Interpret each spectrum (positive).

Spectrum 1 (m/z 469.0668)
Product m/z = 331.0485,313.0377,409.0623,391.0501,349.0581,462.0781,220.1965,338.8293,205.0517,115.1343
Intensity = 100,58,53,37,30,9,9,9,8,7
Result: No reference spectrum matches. Candidate ion formulas, none certain: C16H21O14S+ (score 0.17, explains 77%). Observed at 2.8 min.

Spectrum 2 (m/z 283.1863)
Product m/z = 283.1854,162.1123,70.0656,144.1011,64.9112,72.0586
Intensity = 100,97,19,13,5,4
label = precursor,C7H16NO3+ (*CCCNC(CO)(CO)CO),C4H8N+,C7H14NO2+,-,-
Result: [M+H]+ of C11H26N2O6, probably Bis-tris propane, OCC(CO)(CO)NCCCNC(CO)(CO)CO. Class: Organonitrogen compounds. Observed at 2.9 min.
Candidates for C11H26N2O6 [M+H]+, with the chance of each: Bis-tris propane, OCC(CO)(CO)NCCCNC(CO)(CO)CO (73%); none of these (27%)

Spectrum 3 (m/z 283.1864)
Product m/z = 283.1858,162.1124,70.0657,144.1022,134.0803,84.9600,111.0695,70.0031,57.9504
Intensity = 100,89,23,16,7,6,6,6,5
label = precursor,C7H16NO3+ (*CCCNC(CO)(CO)CO),C4H8N+,C7H14NO2+,C5H12NO3+ (*CNC(CO)(CO)CO),-,-,-,-
Result: [M+H]+ of C11H26N2O6, probably Bis-tris propane, OCC(CO)(CO)NCCCNC(CO)(CO)CO. Class: Organonitrogen compounds. Observed at 3.1 min.
Candidates for C11H26N2O6 [M+H]+, with the chance of each: Bis-tris propane, OCC(CO)(CO)NCCCNC(CO)(CO)CO (72%); none of these (28%)

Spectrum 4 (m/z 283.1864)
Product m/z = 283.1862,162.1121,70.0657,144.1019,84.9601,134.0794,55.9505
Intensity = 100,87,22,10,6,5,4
label = precursor,C7H16NO3+ (*CCCNC(CO)(CO)CO),C4H8N+,C7H14NO2+,-,-,-
Result: [M+H]+ of C11H26N2O6, probably Bis-tris propane, OCC(CO)(CO)NCCCNC(CO)(CO)CO. Class: Organonitrogen compounds. Observed at 2.9 min.
Candidates for C11H26N2O6 [M+H]+, with the chance of each: Bis-tris propane, OCC(CO)(CO)NCCCNC(CO)(CO)CO (72%); none of these (28%)

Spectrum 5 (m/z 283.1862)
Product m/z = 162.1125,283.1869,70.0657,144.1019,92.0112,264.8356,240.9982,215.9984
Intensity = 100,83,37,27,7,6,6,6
label = C7H16NO3+ (*CCCNC(CO)(CO)CO),precursor,C4H8N+,C7H14NO2+,-,-,-,-
Result: [M+H]+ of C11H26N2O6, probably Bis-tris propane, OCC(CO)(CO)NCCCNC(CO)(CO)CO. Class: Organonitrogen compounds. Observed at 2.8 min.
Candidates for C11H26N2O6 [M+H]+, with the chance of each: Bis-tris propane, OCC(CO)(CO)NCCCNC(CO)(CO)CO (72%); none of these (28%)

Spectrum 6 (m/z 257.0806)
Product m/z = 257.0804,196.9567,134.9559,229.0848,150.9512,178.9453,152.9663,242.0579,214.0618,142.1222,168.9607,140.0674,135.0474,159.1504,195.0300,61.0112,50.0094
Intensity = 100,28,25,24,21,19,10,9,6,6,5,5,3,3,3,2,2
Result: The ion is C15H13O4+. This ion alone may not settle the call. Observed at 2.8 min.

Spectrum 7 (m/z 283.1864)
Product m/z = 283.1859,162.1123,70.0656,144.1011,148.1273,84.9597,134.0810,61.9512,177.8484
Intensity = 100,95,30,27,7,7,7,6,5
label = precursor,C7H16NO3+ (*CCCNC(CO)(CO)CO),C4H8N+,C7H14NO2+,-,-,C5H12NO3+ (*CNC(CO)(CO)CO),-,-
Result: [M+H]+ of C11H26N2O6, probably Bis-tris propane, OCC(CO)(CO)NCCCNC(CO)(CO)CO. Class: Organonitrogen compounds. Observed at 3.0 min.
Candidates for C11H26N2O6 [M+H]+, with the chance of each: Bis-tris propane, OCC(CO)(CO)NCCCNC(CO)(CO)CO (72%); none of these (28%)

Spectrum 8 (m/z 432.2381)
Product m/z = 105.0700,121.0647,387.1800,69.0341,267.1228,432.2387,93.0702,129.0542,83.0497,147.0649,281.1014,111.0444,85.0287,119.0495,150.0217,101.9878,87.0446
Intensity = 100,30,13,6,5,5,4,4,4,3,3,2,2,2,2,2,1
label = C8H9+,C8H9O+,C22H27O6+ (C2H7N lost),C4H5O+,C14H19O5+,precursor,C7H9+,C6H9O3+,-,-,-,-,-,-,-,-,-
Result: Best ion formula, uncertain: C24H34NO6+. Observed at 3.4 min.

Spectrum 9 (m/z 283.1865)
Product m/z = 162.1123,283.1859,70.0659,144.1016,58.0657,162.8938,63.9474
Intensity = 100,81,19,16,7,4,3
label = C7H16NO3+ (*CCCNC(CO)(CO)CO),precursor,C4H8N+,C7H14NO2+,C3H8N+,-,-
Result: [M+H]+ of C11H26N2O6, probably Bis-tris propane, OCC(CO)(CO)NCCCNC(CO)(CO)CO. Class: Organonitrogen compounds. Observed at 3.2 min.
Candidates for C11H26N2O6 [M+H]+, with the chance of each: Bis-tris propane, OCC(CO)(CO)NCCCNC(CO)(CO)CO (73%); none of these (27%)

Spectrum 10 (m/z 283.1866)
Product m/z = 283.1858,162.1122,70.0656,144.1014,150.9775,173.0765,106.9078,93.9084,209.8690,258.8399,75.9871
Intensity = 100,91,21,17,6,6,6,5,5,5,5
label = precursor,C7H16NO3+ (*CCCNC(CO)(CO)CO),C4H8N+,C7H14NO2+,-,-,-,-,-,-,-
Result: [M+H]+ of C11H26N2O6, probably Bis-tris propane, OCC(CO)(CO)NCCCNC(CO)(CO)CO. Class: Organonitrogen compounds. Observed at 3.1 min.
Candidates for C11H26N2O6 [M+H]+, with the chance of each: Bis-tris propane, OCC(CO)(CO)NCCCNC(CO)(CO)CO (71%); none of these (29%)

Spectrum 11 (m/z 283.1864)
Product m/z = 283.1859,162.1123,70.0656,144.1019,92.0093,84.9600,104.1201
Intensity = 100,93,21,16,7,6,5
label = precursor,C7H16NO3+ (*CCCNC(CO)(CO)CO),C4H8N+,C7H14NO2+,-,-,-
Result: [M+H]+ of C11H26N2O6, probably Bis-tris propane, OCC(CO)(CO)NCCCNC(CO)(CO)CO. Class: Organonitrogen compounds. Observed at 3.2 min.
Candidates for C11H26N2O6 [M+H]+, with the chance of each: Bis-tris propane, OCC(CO)(CO)NCCCNC(CO)(CO)CO (72%); none of these (28%)

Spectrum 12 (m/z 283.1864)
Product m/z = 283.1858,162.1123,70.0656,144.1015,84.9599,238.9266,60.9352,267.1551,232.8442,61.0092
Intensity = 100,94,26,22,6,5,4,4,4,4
label = precursor,C7H16NO3+ (*CCCNC(CO)(CO)CO),C4H8N+,C7H14NO2+,-,-,-,C10H23N2O6+ (CH4 lost),-,-
Result: [M+H]+ of C11H26N2O6, probably Bis-tris propane, OCC(CO)(CO)NCCCNC(CO)(CO)CO. Class: Organonitrogen compounds. Observed at 3.0 min.
Candidates for C11H26N2O6 [M+H]+, with the chance of each: Bis-tris propane, OCC(CO)(CO)NCCCNC(CO)(CO)CO (72%); none of these (28%)

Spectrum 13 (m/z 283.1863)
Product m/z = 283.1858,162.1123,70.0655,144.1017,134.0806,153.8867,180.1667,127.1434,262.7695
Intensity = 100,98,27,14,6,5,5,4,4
label = precursor,C7H16NO3+ (*CCCNC(CO)(CO)CO),C4H8N+,C7H14NO2+,C5H12NO3+ (*CNC(CO)(CO)CO),-,-,-,-
Result: [M+H]+ of C11H26N2O6, probably Bis-tris propane, OCC(CO)(CO)NCCCNC(CO)(CO)CO. Class: Organonitrogen compounds. Observed at 3.3 min.
Candidates for C11H26N2O6 [M+H]+, with the chance of each: Bis-tris propane, OCC(CO)(CO)NCCCNC(CO)(CO)CO (72%); none of these (28%)

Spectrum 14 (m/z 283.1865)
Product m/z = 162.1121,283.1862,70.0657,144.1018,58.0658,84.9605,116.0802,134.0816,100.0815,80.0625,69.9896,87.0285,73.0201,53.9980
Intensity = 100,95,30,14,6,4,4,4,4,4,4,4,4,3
label = C7H16NO3+ (*CCCNC(CO)(CO)CO),precursor,C4H8N+,C7H14NO2+,C3H8N+,-,-,C5H12NO3+ (*CNC(CO)(CO)CO),-,-,-,-,-,-
Result: [M+H]+ of C11H26N2O6, probably Bis-tris propane, OCC(CO)(CO)NCCCNC(CO)(CO)CO. Observed at 3.1 min.
Candidates for C11H26N2O6 [M+H]+, with the chance of each: Bis-tris propane, OCC(CO)(CO)NCCCNC(CO)(CO)CO (71%); none of these (29%)

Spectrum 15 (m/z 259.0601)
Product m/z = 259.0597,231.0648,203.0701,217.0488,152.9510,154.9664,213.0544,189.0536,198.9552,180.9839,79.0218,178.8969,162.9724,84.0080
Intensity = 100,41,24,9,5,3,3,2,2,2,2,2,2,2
label = precursor,C13H11O4+ (CO lost),C12H11O3+ (C2O2 lost),C12H9O4+ (C2H2O lost),-,-,C13H9O3+ (CH2O2 lost),C11H9O3+ (C3H2O2 lost),-,-,-,-,-,-
Result: Ion C14H11O5+, likely [M+H]+ of C14H10O5; structure open. Observed at 3.0 min.

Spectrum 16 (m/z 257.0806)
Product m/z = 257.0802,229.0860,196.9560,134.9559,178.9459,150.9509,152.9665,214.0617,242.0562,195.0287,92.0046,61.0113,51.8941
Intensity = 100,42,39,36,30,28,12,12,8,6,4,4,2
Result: The ion is C15H13O4+. This ion alone may not settle the call. Observed at 2.9 min.

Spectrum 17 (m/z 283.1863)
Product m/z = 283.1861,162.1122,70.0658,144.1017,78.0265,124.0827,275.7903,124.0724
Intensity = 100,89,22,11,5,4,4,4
label = precursor,C7H16NO3+ (*CCCNC(CO)(CO)CO),C4H8N+,C7H14NO2+,-,-,-,-
Result: [M+H]+ of C11H26N2O6, probably Bis-tris propane, OCC(CO)(CO)NCCCNC(CO)(CO)CO. Class: Organonitrogen compounds. Observed at 2.9 min.
Candidates for C11H26N2O6 [M+H]+, with the chance of each: Bis-tris propane, OCC(CO)(CO)NCCCNC(CO)(CO)CO (72%); none of these (28%)

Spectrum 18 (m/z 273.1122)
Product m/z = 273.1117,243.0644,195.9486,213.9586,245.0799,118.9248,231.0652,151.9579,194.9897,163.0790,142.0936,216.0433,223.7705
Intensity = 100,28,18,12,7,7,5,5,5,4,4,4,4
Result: Ion C16H17O4+, likely [M+H]+ of C16H16O4; structure open. Observed at 3.2 min.

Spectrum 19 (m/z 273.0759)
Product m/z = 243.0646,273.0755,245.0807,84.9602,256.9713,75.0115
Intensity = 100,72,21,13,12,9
label = C14H11O4+ (CH2O lost),precursor,C14H13O4+ (CO lost),-,-,-
Result: Ion C15H13O5+, likely [M+H]+ of C15H12O5; structure open. Observed at 3.3 min.

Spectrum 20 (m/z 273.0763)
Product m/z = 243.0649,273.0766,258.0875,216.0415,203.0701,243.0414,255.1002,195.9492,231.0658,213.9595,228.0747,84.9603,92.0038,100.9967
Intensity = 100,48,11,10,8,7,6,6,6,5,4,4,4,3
label = C14H11O4+ (CH2O lost),precursor,-,C12H8O4+•,C12H11O3+ (C3H2O2 lost),-,-,-,C13H11O4+ (C2H2O lost),-,-,-,-,-
Result: Best ion formula, uncertain: C15H13O5+. Observed at 3.2 min.

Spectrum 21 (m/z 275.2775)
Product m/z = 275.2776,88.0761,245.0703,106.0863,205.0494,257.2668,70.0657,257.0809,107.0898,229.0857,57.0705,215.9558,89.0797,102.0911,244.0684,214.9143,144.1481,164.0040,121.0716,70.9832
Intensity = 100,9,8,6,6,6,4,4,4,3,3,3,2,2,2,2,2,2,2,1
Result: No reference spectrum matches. No formula scored well. Losses from the precursor: H2O to 257.2668. Small ions: 70.0657 C4H8N+, 57.0705 C4H9+. Commonly read as 70.0657 (proline immonium), though other structures fit. Observed at 3.4 min.

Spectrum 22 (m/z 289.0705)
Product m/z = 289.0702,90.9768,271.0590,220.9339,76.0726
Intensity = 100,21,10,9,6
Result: Best ion formula, uncertain: C15H13O6+. Observed at 2.9 min.

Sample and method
MS platform: LTQ Orbitrap
Preparation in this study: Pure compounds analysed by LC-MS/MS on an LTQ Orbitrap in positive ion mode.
Run type: standard
Method: LTQ Orbitrap, positive mode
Material: pure plant-isolated natural compound
Dataset: MSMS-Chooser-[PF078-Stds-01]
MassIVE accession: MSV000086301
